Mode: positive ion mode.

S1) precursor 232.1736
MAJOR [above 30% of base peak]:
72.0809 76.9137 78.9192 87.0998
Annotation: Composition C11H23N2O3+; not identified further. What was isolated is the M+1 isotope of that ion. Elutes at 1186 s. Energy setting: 50.

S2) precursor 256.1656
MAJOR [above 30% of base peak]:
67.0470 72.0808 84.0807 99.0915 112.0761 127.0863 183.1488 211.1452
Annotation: Composition C12H22N3O3+; not identified further. Estimated probability 0.99. Elutes at 1186 s. Energy setting: 50.
Fragment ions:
- 183.1488 C10H19N2O+ loss of C2H3NO2
- 127.0863 C6H11N2O+
- 112.0761 C6H10NO+
- 99.0915 C5H11N2+
- 84.0807 C5H10N+
- 72.0808 C4H10N+

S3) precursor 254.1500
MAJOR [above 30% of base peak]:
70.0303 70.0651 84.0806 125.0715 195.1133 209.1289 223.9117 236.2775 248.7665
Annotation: Ion formula probably C12H20N3O3+. Estimated probability 0.70. Elutes at 1186 s. Energy setting: 50.
Fragment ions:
- 209.1289 C11H17N2O2+ loss of CH3NO
- 195.1133 C10H15N2O2+ loss of C2H5NO
- 125.0715 C6H9N2O+
- 84.0806 C5H10N+
- 70.0651 C4H8N+

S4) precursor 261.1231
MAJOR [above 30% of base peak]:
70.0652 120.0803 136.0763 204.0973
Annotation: Likely formula C14H16N2O3 ([M+H]+, ion C14H17N2O3+). Class: Carboxylic acids and derivatives. Estimated probability 0.78. Elutes at 1186 s. Energy setting: 50.
Structure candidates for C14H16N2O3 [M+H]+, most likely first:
- cyclo(tyrosyl-prolyl), O=C1NC(Cc2ccc(O)cc2)C(=O)N2CCCC12 0.43
- none of these 0.57
Fragment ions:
- 136.0763 C8H10NO+
- 120.0803 C8H10N+
- 70.0652 C4H8N+

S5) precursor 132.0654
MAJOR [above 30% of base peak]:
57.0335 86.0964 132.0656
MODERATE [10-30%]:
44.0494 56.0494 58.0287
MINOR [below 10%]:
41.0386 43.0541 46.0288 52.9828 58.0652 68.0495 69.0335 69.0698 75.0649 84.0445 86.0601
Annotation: Composition C5H10NO3+; not identified further. The spectrum may be mixed. Elutes at 1186 s. Energy setting: 50.

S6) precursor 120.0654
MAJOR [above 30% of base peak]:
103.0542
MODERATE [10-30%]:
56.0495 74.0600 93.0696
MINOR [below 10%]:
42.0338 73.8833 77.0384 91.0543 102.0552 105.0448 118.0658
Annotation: Composition C4H10NO3+; not identified further. Elutes at 1186 s. Energy setting: 50.

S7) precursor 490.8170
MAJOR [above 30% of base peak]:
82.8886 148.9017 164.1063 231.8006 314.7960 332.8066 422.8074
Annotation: Reads as inorganic or metal-containing ion. Estimated probability 0.65. Elutes at 1187 s. Energy setting: 50.

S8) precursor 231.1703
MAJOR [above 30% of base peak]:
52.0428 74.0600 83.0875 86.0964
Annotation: Ion formula probably C11H23N2O3+. Estimated probability 0.88. Elutes at 1187 s. Energy setting: 50.
Structure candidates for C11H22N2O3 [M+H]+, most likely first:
- Leucylvaline, CC(C)CC(N)C(=O)NC(C(=O)O)C(C)C 0.14
- none of these 0.86
Fragment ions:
- 86.0964 C5H12N+
- 74.0600 C3H8NO+

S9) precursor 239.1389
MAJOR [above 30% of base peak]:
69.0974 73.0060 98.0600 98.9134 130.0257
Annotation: Ion formula probably C12H19N2O3+. Much of the strong signal is not assigned to this ion. Elutes at 1187 s. Energy setting: 50.

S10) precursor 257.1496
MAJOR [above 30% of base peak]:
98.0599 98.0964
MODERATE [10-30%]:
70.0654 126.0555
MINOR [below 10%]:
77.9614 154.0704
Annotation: Likely formula C12H20N2O4 ([M+H]+, ion C12H21N2O4+). Estimated probability 0.75. Elutes at 1187 s. Energy setting: 50.
Structure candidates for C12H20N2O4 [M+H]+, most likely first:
- CCC(C)C(NC(=O)CN1CCCC1=O)C(=O)O 0.10
- CC(C)CC(NC(=O)C1CCCN1C=O)C(=O)O (in silico) 0.06
- CCC(C)C(NC(=O)C1CCCN1C=O)C(=O)O (in silico) 0.05
- CC(C)CC(NC(=O)CN1CCCC1=O)C(=O)O 0.03
- none of these 0.76
Fragment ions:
- 126.0555 C6H8NO2+
- 98.0964 C6H12N+
- 98.0599 C5H8NO+
- 70.0654 C4H8N+

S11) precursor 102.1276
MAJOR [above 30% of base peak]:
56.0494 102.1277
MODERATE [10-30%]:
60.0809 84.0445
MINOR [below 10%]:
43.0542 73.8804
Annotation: Likely formula C6H15N ([M+H]+, ion C6H16N+). The spectrum may be mixed. Elutes at 1187 s. Energy setting: 50.

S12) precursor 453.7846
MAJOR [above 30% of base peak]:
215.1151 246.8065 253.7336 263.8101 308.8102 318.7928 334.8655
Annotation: Reads as inorganic or metal-containing ion. Estimated probability 0.65. Elutes at 1188 s. Energy setting: 50.

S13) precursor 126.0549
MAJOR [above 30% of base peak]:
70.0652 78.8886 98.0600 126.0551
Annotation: Likely formula C6H7NO2 ([M+H]+, ion C6H8NO2+). Estimated probability 0.74. Elutes at 1188 s. Energy setting: 50.
Structure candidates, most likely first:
- 4-prop-2-enylazetidine-2,3-dione, C=CCC1NC(=O)C1=O as [M+H]+ 0.08
- O=C1CCCC(C(=O)O)N1 as [M+H-H2O]+ 0.04
- 4-prop-1-enyl-3H-1,3-oxazol-2-one, CC=Cc1coc(=O)[nH]1 as [M+H]+ 0.03
- none of these 0.85
Fragment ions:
- 126.0551 precursor
- 98.0600 C5H8NO+ loss of CO
- 70.0652 C4H8N+ loss of C2O2

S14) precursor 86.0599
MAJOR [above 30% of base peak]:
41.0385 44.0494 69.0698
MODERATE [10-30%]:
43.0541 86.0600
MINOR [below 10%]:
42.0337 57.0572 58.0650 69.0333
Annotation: Likely formula C4H7NO ([M+H]+, ion C4H8NO+). Estimated probability 0.90. The spectrum may be mixed. Elutes at 1188 s. Energy setting: 50.
Structure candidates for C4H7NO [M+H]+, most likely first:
- pyrrolidin-3-one, O=C1CCNC1 0.10
- 2-methylazetidin-3-one, CC1NCC1=O 0.03
- none of these 0.87
Fragment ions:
- 86.0600 precursor
- 58.0650 C3H8N+ loss of CO
- 44.0494 C2H6N+ loss of C2H2O
- 43.0541 C3H7+ loss of HNCO
- 42.0337 C2H4N+ loss of C2H4O
- 41.0385 C3H5+ loss of CH3NO

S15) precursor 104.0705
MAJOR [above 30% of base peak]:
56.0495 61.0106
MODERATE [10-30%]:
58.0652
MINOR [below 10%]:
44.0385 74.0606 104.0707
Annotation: Likely formula C4H9NO2 ([M+H]+, ion C4H10NO2+). Estimated probability 0.86. Elutes at 1188 s. Energy setting: 50.
Structure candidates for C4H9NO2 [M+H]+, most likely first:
- (3-aminooxetan-3-yl)methanol, NC1(CO)COC1 0.11
- none of these 0.89
Fragment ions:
- 104.0707 precursor
- 74.0606 C3H8NO+ loss of CH2O
- 58.0652 C3H8N+ loss of CH2O2
- 56.0495 C3H6N+ loss of CH4O2

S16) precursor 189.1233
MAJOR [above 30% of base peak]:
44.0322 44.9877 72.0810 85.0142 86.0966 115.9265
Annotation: Ion formula probably C8H17N2O3+. Much of the strong signal is not assigned to this ion. Elutes at 1188 s. Energy setting: 50.

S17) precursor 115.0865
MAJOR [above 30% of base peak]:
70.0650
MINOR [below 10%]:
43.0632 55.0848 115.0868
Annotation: Likely formula C5H10N2O ([M+H]+, ion C5H11N2O+). Estimated probability 0.83. Elutes at 1189 s. Energy setting: 50.
Structure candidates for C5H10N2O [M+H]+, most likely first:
- prolinamide, NC(=O)C1CCCN1 0.32
- 3-aminopiperidin-2-one, NC1CCCNC1=O 0.03
- none of these 0.65
Fragment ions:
- 115.0868 precursor
- 70.0650 C4H8N+ loss of CH3NO

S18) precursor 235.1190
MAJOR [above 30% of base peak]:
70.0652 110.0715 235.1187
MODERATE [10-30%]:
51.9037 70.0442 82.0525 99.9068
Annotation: [M+H]+ of C11H14N4O2, probably Cyclo(his-pro), O=C1C(Cc2cnc[nH]2)N=C(O)C2CCCN12. Estimated probability 0.83. Elutes at 1189 s. Energy setting: 50.
Structure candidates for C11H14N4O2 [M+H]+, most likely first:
- Cyclo(his-pro), O=C1C(Cc2cnc[nH]2)N=C(O)C2CCCN12 0.83
- none of these 0.17
Fragment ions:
- 235.1187 precursor
- 110.0715 C5H8N3+ histidine immonium
- 70.0652 C4H8N+ pyrrolinium (proline/pyrrolidine immonium)

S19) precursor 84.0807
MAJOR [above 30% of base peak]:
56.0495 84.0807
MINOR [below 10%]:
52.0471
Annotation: Composition C5H10N+; not identified further. A better scan would help confirm this. Estimated probability 0.98. Elutes at 1189 s. Energy setting: 50.
Structure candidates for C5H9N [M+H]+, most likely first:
- Pentanenitrile, CCCCC#N 0.14
- 2-Methylbutyronitrile, CCC(C)C#N 0.06
- none of these 0.80
Fragment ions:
- 84.0807 precursor
- 56.0495 C3H6N+ loss of C2H4

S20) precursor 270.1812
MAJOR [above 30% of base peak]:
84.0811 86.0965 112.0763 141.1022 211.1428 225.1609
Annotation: Composition C13H24N3O3+; not identified further. Estimated probability 0.94. Elutes at 1189 s. Energy setting: 50.
Fragment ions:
- 141.1022 C7H13N2O+
- 112.0763 C6H10NO+
- 86.0965 C5H12N+
- 84.0811 C5H10N+

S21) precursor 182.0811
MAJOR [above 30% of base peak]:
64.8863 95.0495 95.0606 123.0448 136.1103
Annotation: Composition C9H12NO3+; not identified further. Much of the strong signal is not assigned to this ion. Elutes at 1190 s. Energy setting: 50.

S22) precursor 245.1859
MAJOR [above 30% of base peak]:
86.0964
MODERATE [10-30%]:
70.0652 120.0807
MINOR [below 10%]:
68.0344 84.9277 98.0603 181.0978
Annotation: Tentatively H-Leu-Ile-OH, CCC(C)C(NC(=O)C(N)CC(C)C)C(=O)O or a related isomer (C12H24N2O3, [M+H]+). Estimated probability 0.56. Elutes at 1190 s. Energy setting: 50.
Fragment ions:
- 120.0807 C8H10N+
- 98.0603 C5H8NO+
- 86.0964 C5H12N+
- 70.0652 C4H8N+

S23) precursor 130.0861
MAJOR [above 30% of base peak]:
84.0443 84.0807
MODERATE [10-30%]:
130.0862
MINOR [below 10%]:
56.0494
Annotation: Tentatively Pipecolic acid, O=C(O)C1CCCCN1 (C6H11NO2, [M+H]+). Class: Carboxylic acids and derivatives. Estimated probability 0.70. The spectrum may be mixed. Elutes at 1190 s. Energy setting: 50.
Structure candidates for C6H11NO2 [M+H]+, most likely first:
- Pipecolic acid, O=C(O)C1CCCCN1 0.70
- none of these 0.30
Fragment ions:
- 130.0862 precursor
- 84.0807 C5H10N+ loss of CH2O2
- 84.0443 C4H6NO+ loss of C2H6O
- 56.0494 C3H6N+ loss of C3H6O2

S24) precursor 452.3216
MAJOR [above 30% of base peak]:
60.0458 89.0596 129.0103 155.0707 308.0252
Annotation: Tentatively Bis[2-(2-butoxyethoxy)ethyl] hexandioate, CCCCOCCOCCOC(=O)CCCCC(=O)OCCOCCOCCCC or a related isomer (C22H42O8, [M+NH4]+). Estimated probability 0.51. Elutes at 1190 s. Energy setting: 50.
Structure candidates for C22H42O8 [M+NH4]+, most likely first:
- Bis[2-(2-butoxyethoxy)ethyl] hexandioate, CCCCOCCOCCOC(=O)CCCCC(=O)OCCOCCOCCCC 0.42
- none of these 0.58
Fragment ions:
- 155.0707 C8H11O3+
- 89.0596 C4H9O2+

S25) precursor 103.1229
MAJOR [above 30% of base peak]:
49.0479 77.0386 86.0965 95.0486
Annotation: Likely formula C5H14N2 ([M+H]+, ion C5H15N2+). Elutes at 1190 s. Energy setting: 50.

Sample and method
Acquired on: Thermo Orbitrap Exploris 240
Run type: pooled QC
Run details: material: Bacterial cells
Data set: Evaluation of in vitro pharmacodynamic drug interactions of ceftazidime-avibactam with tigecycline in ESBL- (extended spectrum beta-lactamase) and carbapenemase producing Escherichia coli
